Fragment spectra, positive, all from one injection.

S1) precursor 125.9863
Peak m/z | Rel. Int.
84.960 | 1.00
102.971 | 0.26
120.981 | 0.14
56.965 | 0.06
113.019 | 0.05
Reads as calcium adduct ion (CaC3H4NO2+). Observed at 22.5 min.

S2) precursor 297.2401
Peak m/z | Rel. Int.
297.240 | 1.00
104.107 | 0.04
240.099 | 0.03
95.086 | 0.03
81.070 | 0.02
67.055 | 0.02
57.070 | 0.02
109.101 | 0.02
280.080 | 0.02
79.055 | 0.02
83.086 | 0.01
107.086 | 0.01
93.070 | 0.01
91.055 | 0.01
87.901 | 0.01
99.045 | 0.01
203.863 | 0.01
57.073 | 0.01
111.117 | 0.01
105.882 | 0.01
Ion formula C16H34NaO3+; adduct and structure open. This ion alone may not settle the call. Observed at 22.5 min.
Peak formulas, by exact mass: 57.070 C4H9+; 67.055 C5H7+; 79.055 C6H7+; 81.070 C6H9+; 83.086 C6H11+; 93.070 C7H9+; 95.086 C7H11+; 107.086 C8H11+; 109.101 C8H13+; 111.117 C8H15+; 297.240 C16H34NaO3+ precursor

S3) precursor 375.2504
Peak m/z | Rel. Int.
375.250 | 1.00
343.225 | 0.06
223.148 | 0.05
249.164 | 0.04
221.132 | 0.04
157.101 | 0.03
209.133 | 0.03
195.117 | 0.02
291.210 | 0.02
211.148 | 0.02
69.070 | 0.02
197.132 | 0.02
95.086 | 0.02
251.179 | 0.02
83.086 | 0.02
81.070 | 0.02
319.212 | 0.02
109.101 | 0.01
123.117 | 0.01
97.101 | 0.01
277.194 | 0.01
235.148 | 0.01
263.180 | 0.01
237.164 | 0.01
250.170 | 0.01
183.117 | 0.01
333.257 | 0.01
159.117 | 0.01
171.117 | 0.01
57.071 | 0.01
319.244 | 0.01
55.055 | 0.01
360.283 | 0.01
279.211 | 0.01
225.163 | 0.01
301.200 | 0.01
Ion formula probably C21H36NaO4+. A better scan would help confirm this. Observed at 22.5 min.
Peak formulas, by exact mass: 55.055 C4H7+; 57.071 C4H9+; 69.070 C5H9+; 81.070 C6H9+; 83.086 C6H11+; 95.086 C7H11+; 97.101 C7H13+; 109.101 C8H13+; 123.117 C9H15+; 157.101 C12H13+; 159.117 C12H15+; 171.117 C13H15+; 183.117 C14H15+; 195.117 C15H15+; 197.132 C15H17+; 237.164 C18H21+; 251.179 C19H23+; 279.211 C21H27+ loss of H9NaO4; 343.225 C20H32NaO3+ loss of CH4O; 375.250 C21H36NaO4+ precursor

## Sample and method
Sample origin: Pavona decussata
Acquired on: ThermoTM Q-ExactiveTM mass spectrometer
Preparation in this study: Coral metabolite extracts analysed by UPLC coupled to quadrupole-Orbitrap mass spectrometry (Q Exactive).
Sample: material: coral
Dataset: Metabolomics of thermal stress-induced coral blenching
